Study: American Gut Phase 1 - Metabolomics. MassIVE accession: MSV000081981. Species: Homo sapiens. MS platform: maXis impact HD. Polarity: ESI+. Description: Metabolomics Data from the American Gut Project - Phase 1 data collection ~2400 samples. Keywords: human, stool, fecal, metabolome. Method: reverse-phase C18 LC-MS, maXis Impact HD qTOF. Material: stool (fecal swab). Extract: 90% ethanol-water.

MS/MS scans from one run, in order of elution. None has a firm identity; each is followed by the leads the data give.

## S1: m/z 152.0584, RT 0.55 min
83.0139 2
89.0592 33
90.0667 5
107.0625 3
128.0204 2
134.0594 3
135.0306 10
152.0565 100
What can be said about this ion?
Neutral losses: NH3 to 135.0306. Small ions: 89.0592 C4H9O2+. Possible markers: 89.0592 (polyethylene glycol unit).

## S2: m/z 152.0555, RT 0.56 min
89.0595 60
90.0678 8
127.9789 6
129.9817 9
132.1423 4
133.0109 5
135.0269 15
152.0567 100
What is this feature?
Candidate ion formulas, none certain: C4H10NO5+, score 0.60. Small ions: 89.0595 C4H9O2+. Possible markers: 89.0595 (polyethylene glycol unit).

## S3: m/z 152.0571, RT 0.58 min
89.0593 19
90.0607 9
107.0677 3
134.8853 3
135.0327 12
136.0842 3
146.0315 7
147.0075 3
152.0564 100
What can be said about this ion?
Composition C5H6N5O+; not identified further. A better scan would help confirm this.

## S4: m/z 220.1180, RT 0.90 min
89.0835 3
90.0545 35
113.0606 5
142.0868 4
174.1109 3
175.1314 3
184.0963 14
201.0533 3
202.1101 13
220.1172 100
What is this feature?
Likely pantothenic acid, CC(C)(CO)C(O)C(=O)NCCC(=O)O (C9H17NO5, [M+H]+). Likely class: Organooxygen compounds. A better scan would help confirm this.
Peak assignments: 90.0545 = C3H8NO2+; 142.0868 = C7H12NO2+ loss of C2H6O3; 184.0963 = C9H14NO3+ loss of 2 H2O; 220.1172 = precursor
Chance of each structure for C9H17NO5 [M+H]+: 0.86 pantothenic acid, CC(C)(CO)C(O)C(=O)NCCC(=O)O; 0.14 something else

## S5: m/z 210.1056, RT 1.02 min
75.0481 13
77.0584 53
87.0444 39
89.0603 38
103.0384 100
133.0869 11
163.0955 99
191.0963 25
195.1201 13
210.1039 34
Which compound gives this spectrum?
Unassigned.

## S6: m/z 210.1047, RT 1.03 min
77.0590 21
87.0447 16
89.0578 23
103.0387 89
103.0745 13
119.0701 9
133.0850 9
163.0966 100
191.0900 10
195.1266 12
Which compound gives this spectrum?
Not annotated.

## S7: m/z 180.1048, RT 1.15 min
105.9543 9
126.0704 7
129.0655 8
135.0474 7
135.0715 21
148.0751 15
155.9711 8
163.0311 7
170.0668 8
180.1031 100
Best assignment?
Neutral losses: C2H7N to 135.0474.

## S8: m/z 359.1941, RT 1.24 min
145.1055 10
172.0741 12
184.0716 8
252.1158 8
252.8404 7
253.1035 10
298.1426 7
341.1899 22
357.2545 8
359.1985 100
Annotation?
Not annotated.
